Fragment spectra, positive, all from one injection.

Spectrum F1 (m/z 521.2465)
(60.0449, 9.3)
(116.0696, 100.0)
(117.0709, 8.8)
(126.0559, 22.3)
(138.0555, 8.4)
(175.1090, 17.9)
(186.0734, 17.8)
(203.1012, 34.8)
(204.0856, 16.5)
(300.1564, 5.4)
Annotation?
Fragments with one fitting formula: 138.0555 C7H8NO2+, 60.0449 C2H6NO+. It comes off at 5.9 min.

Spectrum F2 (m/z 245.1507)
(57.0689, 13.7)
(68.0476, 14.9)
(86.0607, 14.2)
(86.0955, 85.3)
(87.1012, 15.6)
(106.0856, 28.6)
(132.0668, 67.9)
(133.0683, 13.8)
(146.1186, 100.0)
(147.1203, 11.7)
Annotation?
Likely formula C11H20N2O4 ([M+H]+, ion C11H21N2O4+). It comes off at 6.0 min.

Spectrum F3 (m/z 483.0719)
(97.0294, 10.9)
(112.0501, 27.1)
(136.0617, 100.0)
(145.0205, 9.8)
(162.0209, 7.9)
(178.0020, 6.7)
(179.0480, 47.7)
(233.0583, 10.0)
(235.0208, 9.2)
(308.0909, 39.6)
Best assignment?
Fragments with one fitting formula: 136.0617 C5H6N5+, 112.0501 C4H6N3O+. It comes off at 6.1 min.

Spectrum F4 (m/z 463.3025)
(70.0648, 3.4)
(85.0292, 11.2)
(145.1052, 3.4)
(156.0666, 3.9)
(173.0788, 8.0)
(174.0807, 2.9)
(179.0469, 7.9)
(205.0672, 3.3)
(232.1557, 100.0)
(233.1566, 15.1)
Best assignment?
A weak lead: CAR 4:0, C11H21NO4, [2M+H]+. This ion alone may not settle the call. It comes off at 6.7 min.
Peak formulas, by exact mass: 232.1557 C14H20N2O+• | 85.0292 C4H5O2+

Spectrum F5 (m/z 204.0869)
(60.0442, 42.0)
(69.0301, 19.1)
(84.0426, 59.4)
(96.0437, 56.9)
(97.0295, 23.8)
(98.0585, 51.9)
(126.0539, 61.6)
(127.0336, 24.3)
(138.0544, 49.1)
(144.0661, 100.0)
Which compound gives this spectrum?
Ion formula probably C8H14NO5+. This spectrum alone may not be enough to confirm it. It comes off at 6.9 min.
Peak formulas, by exact mass: 144.0661 C6H10NO3+ loss of C2H4O2 | 138.0544 C7H8NO2+ loss of CH6O3 | 126.0539 C6H8NO2+ loss of C2H6O3 | 96.0437 C5H6NO+ loss of C3H8O4 | 60.0442 C2H6NO+ loss of C6H8O4
Chance of each structure: N-acetylglucosamine, CC(=O)NC1C(O)OC(CO)C(O)C1O as [M+H-H2O]+ (18%) | N-Acetyl-D-Mannosamine, CC(=O)NC(C=O)C(O)C(O)C(O)CO as [M+H-H2O]+ (7%) | CC(=O)NC1C2OCC(O2)C(O)C1O as [M+H]+ (6%) | CC(=O)NC1C(O)C(O)OC(CO)C1O as [M+H-H2O]+ (3%) | something else (66%)

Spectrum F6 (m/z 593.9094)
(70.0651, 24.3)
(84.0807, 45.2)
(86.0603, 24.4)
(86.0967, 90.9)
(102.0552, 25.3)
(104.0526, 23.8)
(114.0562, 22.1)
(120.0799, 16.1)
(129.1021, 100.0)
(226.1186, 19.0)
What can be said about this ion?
Fragments with one fitting formula: 120.0799 C8H10N+, 102.0552 C4H8NO2+, 86.0967 C5H12N+, 86.0603 C4H8NO+, 84.0807 C5H10N+, 70.0651 C4H8N+. It comes off at 8.3 min.

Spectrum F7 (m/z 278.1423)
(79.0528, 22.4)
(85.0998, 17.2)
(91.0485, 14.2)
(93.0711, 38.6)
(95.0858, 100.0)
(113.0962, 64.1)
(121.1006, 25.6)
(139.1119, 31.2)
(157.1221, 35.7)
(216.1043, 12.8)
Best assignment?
Ion formula probably C12H24NO4S+. It comes off at 9.6 min.
Peak formulas, by exact mass: 216.1043 C10H18NO2S+ loss of C2H6O2 | 157.1221 C9H17O2+ loss of C3H7NO2S | 139.1119 C9H15O+ loss of C3H9NO3S | 121.1006 C9H13+ loss of C3H11NO4S | 113.0962 C7H13O+ loss of C5H11NO3S | 95.0858 C7H11+ loss of C5H13NO4S
Chance of each structure for C12H23NO4S [M+H]+: S-(4-hydroxynonanal-3-yl)-cysteine, CCCCCC(O)C(CC=O)SCC(N)C(=O)O (8%) | CCCCCCC(O)CC(=O)NC(CS)C(=O)O (in silico) (3%) | something else (89%)

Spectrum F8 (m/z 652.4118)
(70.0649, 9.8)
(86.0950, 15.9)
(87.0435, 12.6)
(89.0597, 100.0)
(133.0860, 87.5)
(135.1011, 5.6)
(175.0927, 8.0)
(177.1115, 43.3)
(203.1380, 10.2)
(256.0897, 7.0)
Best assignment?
Likely HO-PEG14-OH, OCCOCCOCCOCCOCCOCCOCCOCCOCCOCCOCCOCCOCCOCCO (C28H58O15, [M+NH4]+). Likely class: Organooxygen compounds. It comes off at 9.8 min.
Peak formulas, by exact mass: 177.1115 C8H17O4+ | 135.1011 C6H15O3+ | 133.0860 C6H13O3+ | 89.0597 C4H9O2+ | 87.0435 C4H7O2+
Chance of each structure for C28H58O15 [M+NH4]+: HO-PEG14-OH, OCCOCCOCCOCCOCCOCCOCCOCCOCCOCCOCCOCCOCCOCCO (82%) | something else (18%)

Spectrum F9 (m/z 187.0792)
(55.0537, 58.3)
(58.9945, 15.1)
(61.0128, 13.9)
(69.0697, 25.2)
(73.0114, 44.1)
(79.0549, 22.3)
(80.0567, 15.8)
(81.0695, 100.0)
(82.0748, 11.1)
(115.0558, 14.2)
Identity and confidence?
Ion formula probably C9H15O2S+. It comes off at 9.9 min.
Peak formulas, by exact mass: 81.0695 C6H9+ loss of C3H6O2S | 79.0549 C6H7+ loss of C3H8O2S | 73.0114 C3H5S+ loss of C6H10O2 | 69.0697 C5H9+ loss of C4H6O2S | 58.9945 C2H3S+ loss of C7H12O2 | 55.0537 C4H7+ loss of C5H8O2S

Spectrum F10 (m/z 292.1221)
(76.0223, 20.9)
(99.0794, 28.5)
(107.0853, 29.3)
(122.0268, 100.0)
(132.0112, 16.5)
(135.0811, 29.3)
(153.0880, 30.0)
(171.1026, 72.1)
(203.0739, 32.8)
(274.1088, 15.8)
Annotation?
Fragments with one fitting formula: 135.0811 C9H11O+, 107.0853 C8H11+. It comes off at 9.9 min.

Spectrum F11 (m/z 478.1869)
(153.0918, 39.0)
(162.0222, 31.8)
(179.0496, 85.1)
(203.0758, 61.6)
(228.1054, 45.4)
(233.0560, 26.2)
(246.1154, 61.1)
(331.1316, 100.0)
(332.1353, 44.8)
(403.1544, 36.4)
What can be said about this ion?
Likely formula C19H31N3O9S ([M+H]+, ion C19H32N3O9S+). Likely class: Carboxylic acids and derivatives. This scan alone may not settle the call. It comes off at 10.0 min.
Peak formulas, by exact mass: 403.1544 C17H27N2O7S+ loss of C2H5NO2 | 331.1316 C14H23N2O5S+ loss of C5H9NO4 | 246.1154 C11H20NO3S+ | 233.0560 C11H9N2O4+ | 228.1054 C11H18NO2S+ | 203.0758 C12H13NS+• | 179.0496 C13H7O+ | 162.0222 C5H8NO3S+ | 153.0918 C9H13O2+

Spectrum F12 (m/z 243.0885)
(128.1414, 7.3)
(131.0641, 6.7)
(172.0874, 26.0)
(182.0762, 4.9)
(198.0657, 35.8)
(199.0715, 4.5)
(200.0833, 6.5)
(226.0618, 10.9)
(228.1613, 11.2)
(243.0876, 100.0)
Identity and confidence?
Tentatively lumichrome, Cc1cc2nc3[nH]c(=O)[nH]c(=O)c3nc2cc1C (C12H10N4O2, [M+H]+). It comes off at 10.5 min.
Peak formulas, by exact mass: 243.0876 precursor | 226.0618 C12H8N3O2+ loss of NH3 | 198.0657 C11H8N3O+ loss of CH3NO | 172.0874 C10H10N3+ loss of C2HNO2
Chance of each structure for C12H10N4O2 [M+H]+: lumichrome, Cc1cc2nc3[nH]c(=O)[nH]c(=O)c3nc2cc1C (58%) | 6,7-dimethyl-1H-benzo[g]pteridine-2,4-dione, Cc1ccc2nc3[nH]c(=O)[nH]c(=O)c3nc2c1C (6%) | something else (36%)

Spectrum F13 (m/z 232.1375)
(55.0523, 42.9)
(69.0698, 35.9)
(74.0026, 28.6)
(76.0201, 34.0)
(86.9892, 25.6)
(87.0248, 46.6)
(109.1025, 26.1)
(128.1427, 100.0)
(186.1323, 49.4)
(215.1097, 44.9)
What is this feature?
Ion formula probably C11H22NO2S+. This spectrum alone may not be enough to confirm it. It comes off at 12.3 min.

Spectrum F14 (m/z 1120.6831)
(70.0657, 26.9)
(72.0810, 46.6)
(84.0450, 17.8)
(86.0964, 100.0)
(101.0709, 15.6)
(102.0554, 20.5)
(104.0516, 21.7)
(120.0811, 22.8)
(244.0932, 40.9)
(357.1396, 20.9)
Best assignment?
Fragments with one fitting formula: 120.0811 C8H10N+, 102.0554 C4H8NO2+, 101.0709 C4H9N2O+, 86.0964 C5H12N+, 84.0450 C4H6NO+, 72.0810 C4H10N+, 70.0657 C4H8N+. It comes off at 12.5 min.

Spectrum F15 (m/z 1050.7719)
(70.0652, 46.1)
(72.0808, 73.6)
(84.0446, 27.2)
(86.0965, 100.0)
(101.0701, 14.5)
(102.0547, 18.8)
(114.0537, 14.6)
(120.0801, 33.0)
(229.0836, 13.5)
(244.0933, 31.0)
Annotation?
Fragments with one fitting formula: 120.0801 C8H10N+, 102.0547 C4H8NO2+, 101.0701 C4H9N2O+, 86.0965 C5H12N+, 84.0446 C4H6NO+, 72.0808 C4H10N+, 70.0652 C4H8N+. It comes off at 12.6 min.

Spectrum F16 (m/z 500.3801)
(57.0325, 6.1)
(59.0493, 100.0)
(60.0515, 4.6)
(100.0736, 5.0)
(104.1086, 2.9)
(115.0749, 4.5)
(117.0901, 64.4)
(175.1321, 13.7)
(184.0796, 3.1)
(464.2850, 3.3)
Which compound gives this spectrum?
Likely PPG (8), CC(O)COC(C)COC(C)COC(C)COC(C)COC(C)COC(C)COC(C)CO (C24H50O9, [M+NH4]+). Likely class: Organooxygen compounds. It comes off at 13.7 min.
Peak formulas, by exact mass: 175.1321 C9H19O3+ | 117.0901 C6H13O2+ | 115.0749 C6H11O2+ | 59.0493 C3H7O+ | 57.0325 C3H5O+
Chance of each structure for C24H50O9 [M+NH4]+: PPG (8), CC(O)COC(C)COC(C)COC(C)COC(C)COC(C)COC(C)COC(C)CO (71%) | CC(O)COC(C)COC(C)COC(C)COCC(C)OCC(C)OCC(C)OCC(C)O (6%) | something else (23%)

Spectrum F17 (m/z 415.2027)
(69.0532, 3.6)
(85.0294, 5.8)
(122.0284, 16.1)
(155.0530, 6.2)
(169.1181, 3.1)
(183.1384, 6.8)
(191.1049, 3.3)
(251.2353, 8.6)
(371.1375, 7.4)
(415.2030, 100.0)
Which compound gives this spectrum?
No annotation. It comes off at 13.8 min.

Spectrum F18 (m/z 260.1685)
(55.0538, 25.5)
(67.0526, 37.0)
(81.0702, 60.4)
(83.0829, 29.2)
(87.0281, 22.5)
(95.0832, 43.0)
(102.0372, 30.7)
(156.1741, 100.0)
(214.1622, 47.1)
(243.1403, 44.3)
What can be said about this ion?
Tentatively 2-nonyl-1,3-thiazolidine-4-carboxylic acid, CCCCCCCCCC1NC(C(=O)O)CS1 (C13H25NO2S, [M+H]+). Likely class: Carboxylic acids and derivatives. It comes off at 14.0 min.
Peak formulas, by exact mass: 243.1403 C13H23O2S+ loss of NH3 | 214.1622 C12H24NS+ loss of CH2O2 | 156.1741 C10H22N+ loss of C3H4O2S | 102.0372 C4H8NS+ loss of C9H18O2 | 81.0702 C6H9+ loss of C7H17NO2S | 55.0538 C4H7+
Chance of each structure for C13H25NO2S [M+H]+: 2-nonyl-1,3-thiazolidine-4-carboxylic acid, CCCCCCCCCC1NC(C(=O)O)CS1 (54%) | something else (46%)

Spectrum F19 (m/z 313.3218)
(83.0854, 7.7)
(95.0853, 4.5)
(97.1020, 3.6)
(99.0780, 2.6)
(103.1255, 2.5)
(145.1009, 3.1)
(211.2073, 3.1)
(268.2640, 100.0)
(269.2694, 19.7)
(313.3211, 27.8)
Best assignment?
Neutral losses: C2H7N to 268.2640. Fragments with one fitting formula: 83.0854 C6H11+. Candidate ion formulas, none certain: C19H41N2O+ (score 0.23, explains 39%). It comes off at 14.4 min.

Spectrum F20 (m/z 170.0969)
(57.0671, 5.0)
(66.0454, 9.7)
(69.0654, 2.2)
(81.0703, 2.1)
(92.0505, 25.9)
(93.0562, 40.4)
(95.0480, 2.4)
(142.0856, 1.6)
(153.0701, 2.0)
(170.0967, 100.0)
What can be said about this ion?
Ion formula C12H12N+; adduct and structure open. This scan alone may not settle the call. It comes off at 14.6 min.

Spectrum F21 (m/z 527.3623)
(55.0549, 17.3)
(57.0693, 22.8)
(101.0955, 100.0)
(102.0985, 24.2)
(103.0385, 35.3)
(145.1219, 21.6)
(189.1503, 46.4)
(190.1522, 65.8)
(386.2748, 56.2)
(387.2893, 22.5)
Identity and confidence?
Ion formula C25H52NO10+; adduct and structure open. The selected precursor is its M+1 isotope peak. It comes off at 14.8 min.

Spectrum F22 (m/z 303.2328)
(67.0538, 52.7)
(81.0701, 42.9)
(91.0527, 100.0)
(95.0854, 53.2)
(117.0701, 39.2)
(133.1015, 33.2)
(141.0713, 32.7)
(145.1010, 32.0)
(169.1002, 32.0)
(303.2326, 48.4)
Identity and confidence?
Ion formula C20H31O2+; adduct and structure open. It comes off at 14.9 min.

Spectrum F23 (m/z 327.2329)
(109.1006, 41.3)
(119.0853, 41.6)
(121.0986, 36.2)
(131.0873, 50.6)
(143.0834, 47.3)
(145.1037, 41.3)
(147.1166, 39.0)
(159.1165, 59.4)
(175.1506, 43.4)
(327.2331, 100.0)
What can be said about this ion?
Ion formula probably C22H31O2+. Much of the strong signal is not assigned to this ion. It comes off at 15.0 min.

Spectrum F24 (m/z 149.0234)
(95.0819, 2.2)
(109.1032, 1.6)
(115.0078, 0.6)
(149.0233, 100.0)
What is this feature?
Ion formula probably C8H5O3+. Possibly formed in the source. It comes off at 15.1 min.

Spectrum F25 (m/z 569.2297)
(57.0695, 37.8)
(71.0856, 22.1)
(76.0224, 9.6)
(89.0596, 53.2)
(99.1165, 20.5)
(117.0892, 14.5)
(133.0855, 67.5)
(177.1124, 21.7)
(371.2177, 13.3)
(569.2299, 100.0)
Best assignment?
Fragments with one fitting formula: 99.1165 C7H15+, 89.0596 C4H9O2+, 71.0856 C5H11+, 57.0695 C4H9+. It comes off at 16.2 min.

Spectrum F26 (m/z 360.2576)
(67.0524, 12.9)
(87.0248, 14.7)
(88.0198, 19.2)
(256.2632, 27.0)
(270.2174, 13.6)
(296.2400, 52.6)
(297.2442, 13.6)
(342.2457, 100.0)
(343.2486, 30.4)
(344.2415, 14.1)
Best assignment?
Neutral losses: H2O to 342.2457, CH2O2 + H2O to 296.2400. It comes off at 16.3 min.

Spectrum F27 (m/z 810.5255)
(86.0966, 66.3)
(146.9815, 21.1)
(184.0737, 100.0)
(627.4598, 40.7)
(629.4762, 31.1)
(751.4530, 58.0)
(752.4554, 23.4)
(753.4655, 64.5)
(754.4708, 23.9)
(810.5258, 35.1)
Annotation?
Ion formula probably C42H78NNaO10P+. Likely class: Glycerophospholipids. It comes off at 16.4 min.
Peak formulas, by exact mass: 810.5258 precursor | 753.4655 C39H71NaO10P+ loss of C3H7N | 751.4530 C39H69NaO10P+ loss of C3H9N | 146.9815 C2H5NaO4P+ | 86.0966 C5H12N+

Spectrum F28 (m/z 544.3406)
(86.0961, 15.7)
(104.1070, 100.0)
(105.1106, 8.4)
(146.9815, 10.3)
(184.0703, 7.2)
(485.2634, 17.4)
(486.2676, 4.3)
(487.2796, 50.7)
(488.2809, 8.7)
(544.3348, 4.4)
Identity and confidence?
Likely formula C26H52NO7P ([M+Na]+, ion C26H52NNaO7P+). Likely class: Glycerophospholipids. It comes off at 16.4 min.
Peak formulas, by exact mass: 544.3348 precursor | 487.2796 C23H45NaO7P+ loss of C3H7N | 485.2634 C23H43NaO7P+ loss of C3H9N | 146.9815 C2H5NaO4P+ | 104.1070 C5H14NO+ | 86.0961 C5H12N+

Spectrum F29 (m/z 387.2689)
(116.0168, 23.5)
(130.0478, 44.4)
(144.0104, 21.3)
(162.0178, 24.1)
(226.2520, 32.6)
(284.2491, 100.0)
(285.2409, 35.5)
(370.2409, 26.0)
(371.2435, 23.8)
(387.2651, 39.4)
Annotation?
Neutral losses: NH3 to 370.2409. It comes off at 16.4 min.

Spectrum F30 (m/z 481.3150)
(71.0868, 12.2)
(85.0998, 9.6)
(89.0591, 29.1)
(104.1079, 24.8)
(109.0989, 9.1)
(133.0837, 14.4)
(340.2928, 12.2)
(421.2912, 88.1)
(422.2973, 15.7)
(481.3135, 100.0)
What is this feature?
Neutral losses: C2H4O2 to 421.2912, C2H8NO4P to 340.2928. Fragments with one fitting formula: 89.0591 C4H9O2+. It comes off at 16.7 min.

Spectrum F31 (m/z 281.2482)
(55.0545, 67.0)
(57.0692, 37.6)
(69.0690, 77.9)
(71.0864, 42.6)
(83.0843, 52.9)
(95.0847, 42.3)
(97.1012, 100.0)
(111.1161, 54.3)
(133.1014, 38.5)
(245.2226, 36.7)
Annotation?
Fragments with one fitting formula: 111.1161 C8H15+, 97.1012 C7H13+, 95.0847 C7H11+, 57.0692 C4H9+, 55.0545 C4H7+. It comes off at 16.7 min.

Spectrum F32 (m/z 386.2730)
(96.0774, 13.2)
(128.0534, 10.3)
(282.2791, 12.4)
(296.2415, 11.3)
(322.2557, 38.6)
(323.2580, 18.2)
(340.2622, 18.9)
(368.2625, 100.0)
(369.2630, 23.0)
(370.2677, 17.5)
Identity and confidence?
Ion formula probably C21H40NO3S+. It comes off at 17.1 min.
Peak formulas, by exact mass: 368.2625 C21H38NO2S+ loss of H2O | 322.2557 C20H36NS+ loss of CH2O2 + H2O | 296.2415 C18H34NS+ loss of C3H6O3 | 282.2791 C18H36NO+ loss of C3H4O2S | 128.0534 C6H10NS+

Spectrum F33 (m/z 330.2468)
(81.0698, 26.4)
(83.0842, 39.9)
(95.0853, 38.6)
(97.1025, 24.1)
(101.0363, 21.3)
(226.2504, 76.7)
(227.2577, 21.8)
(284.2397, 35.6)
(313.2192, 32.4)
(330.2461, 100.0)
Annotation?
Neutral losses: NH3 to 313.2192, CH2O2 to 284.2397. Fragments with one fitting formula: 95.0853 C7H11+, 81.0698 C6H9+. It comes off at 18.1 min.

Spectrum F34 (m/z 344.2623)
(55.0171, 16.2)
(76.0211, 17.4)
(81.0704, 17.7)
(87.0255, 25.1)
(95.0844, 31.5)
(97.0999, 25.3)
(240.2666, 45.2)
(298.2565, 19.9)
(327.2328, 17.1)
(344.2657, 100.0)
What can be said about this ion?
Neutral losses: CH2O2 to 298.2565. Fragments with one fitting formula: 81.0704 C6H9+, 55.0171 C3H3O+. It comes off at 19.4 min.

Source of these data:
Sample origin: Homo sapiens
Mass spectrometer: 6545 Q-TOF LC/MS
Strain: A549
Material: lung cancer cell lysate
Study: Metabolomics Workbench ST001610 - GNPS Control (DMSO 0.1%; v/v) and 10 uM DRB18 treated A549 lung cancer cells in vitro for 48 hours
